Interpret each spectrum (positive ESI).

add_spectrum(id="F1", precursor_mz=335.1023, m_z=[116.052,120.043,128.048,144.043,162.032,162.055,163.057,174.055,175.057,181.073,201.160,205.072,207.001,309.214], intensity=[5.1,5.1,4.8,10.7,6.1,100.0,14.8,21.7,13.1,5.8,5.0,4.8,5.1,7.8], label=["","","","","","C9H8NO2+","","C10H8NO2+","","","","","",""])
Assignment: Likely formula C19H14N2O4 ([M+H]+, ion C19H15N2O4+). Estimated probability 0.89. Retention 342 s.
Possible structures for C19H14N2O4 [M+H]+ (probability): O=c1[nH]c2ccccc2c(O)c1Cc1c(O)c2ccccc2[nH]c1=O, p=55%; not listed, p=45%

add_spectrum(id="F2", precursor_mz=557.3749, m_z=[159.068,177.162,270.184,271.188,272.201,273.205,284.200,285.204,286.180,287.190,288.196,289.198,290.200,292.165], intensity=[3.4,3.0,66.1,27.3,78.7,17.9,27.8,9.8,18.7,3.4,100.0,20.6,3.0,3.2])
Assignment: Tentative formulas, best first: C26H58N2O6PS+ 0.10. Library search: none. Retention 376 s.

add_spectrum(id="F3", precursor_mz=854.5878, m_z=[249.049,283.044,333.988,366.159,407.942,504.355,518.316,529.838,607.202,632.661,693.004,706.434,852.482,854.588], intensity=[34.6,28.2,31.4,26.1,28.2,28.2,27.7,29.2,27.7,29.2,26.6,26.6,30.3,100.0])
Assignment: Tentative composition C45H86NNaO10P+. Another ion of the same compound would help confirm this. Retention 406 s.

add_spectrum(id="F4", precursor_mz=312.1949, m_z=[130.068,146.062,147.066,159.066,172.079,174.055,175.062,176.066,188.071,197.076,198.094,200.072,200.110,210.090], intensity=[14.4,26.5,13.4,55.9,19.1,25.6,100.0,16.6,57.3,15.3,11.7,20.6,16.7,11.5], label=["","","","","","C10H8NO2+","","","C11H10NO2+","","","C12H10NO2+","","C14H12NO+"])
Assignment: Tentative composition C20H26NO2+. This spectrum alone may not be enough to confirm it. Estimated probability 0.53. Retention 432 s.

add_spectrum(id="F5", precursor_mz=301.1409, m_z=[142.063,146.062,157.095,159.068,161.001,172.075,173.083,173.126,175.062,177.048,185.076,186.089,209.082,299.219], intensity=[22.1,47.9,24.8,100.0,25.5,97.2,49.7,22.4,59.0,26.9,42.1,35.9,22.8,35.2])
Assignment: The ion is C16H22NaO4+. Another ion of the same compound would help confirm this. Some main peaks are unassigned, so the spectrum may be mixed. Retention 439 s.

add_spectrum(id="F6", precursor_mz=368.2577, m_z=[159.067,160.072,172.075,173.080,175.061,186.087,200.106,212.110,214.122,230.121,244.129,256.133,258.141,368.256], intensity=[58.5,22.1,100.0,18.0,29.6,20.9,20.0,22.5,25.3,19.6,25.1,17.1,17.5,88.7], label=["","","C11H10NO+","","","","C13H14NO+","","C14H16NO+","","","C16H18NO2+","","precursor"])
Assignment: Tentative composition C24H34NO2+. Estimated probability 0.83. Retention 453 s.

add_spectrum(id="F7", precursor_mz=505.3374, m_z=[81.073,93.070,95.084,97.065,97.100,101.065,107.088,123.109,135.116,153.127,154.132,171.137,177.159,189.152], intensity=[12.6,12.6,15.1,34.9,13.1,11.7,14.7,12.1,36.4,100.0,12.1,44.8,12.1,17.9], label=["","C7H9+","","C6H9O+","C7H13+","","","","C10H15+","C10H17O+","","C10H19O2+","",""])
Assignment: [M+H]+ of C26H48O9; a weak lead is Rha-C10-C10, CCCCCCCC(CC(=O)O)OC(=O)CC(CCCCCCC)OC1OC(C)C(O)C(O)C1O or something close to it. Estimated probability 0.58. Retention 453 s.
Possible structures for C26H48O9 [M+H]+ (probability): Rha-C10-C10, CCCCCCCC(CC(=O)O)OC(=O)CC(CCCCCCC)OC1OC(C)C(O)C(O)C1O, p=41%; CCCCCCCCCCCC(CC(=O)OC(CCC)CC(=O)O)OC1OC(C)C(O)C(O)C1O, p=6%; CCCCCCCCCCCC(CC(=O)O)OC(=O)CC(CCC)OC1OC(C)C(O)C(O)C1O, p=3%; not listed, p=50%

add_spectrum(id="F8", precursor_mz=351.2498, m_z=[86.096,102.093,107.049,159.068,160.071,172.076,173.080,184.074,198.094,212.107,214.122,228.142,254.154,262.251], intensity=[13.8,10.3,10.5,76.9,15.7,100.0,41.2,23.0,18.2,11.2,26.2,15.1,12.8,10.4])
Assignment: Low-mass fragments fit 86.096 C5H12N+. No confident formula. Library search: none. Retention 464 s.

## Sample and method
Source given for the study: Homo sapiens
Instrument: maXis
Study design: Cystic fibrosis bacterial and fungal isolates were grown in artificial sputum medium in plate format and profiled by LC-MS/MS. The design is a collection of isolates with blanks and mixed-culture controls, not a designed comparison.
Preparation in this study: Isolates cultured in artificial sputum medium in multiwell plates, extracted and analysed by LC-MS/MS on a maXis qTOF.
Material: culture
Medium: artificial sputum medium
Dataset: CF Strains ASM Media
Tags: Cystic Fibrosis, isolates, pathogen
Accession: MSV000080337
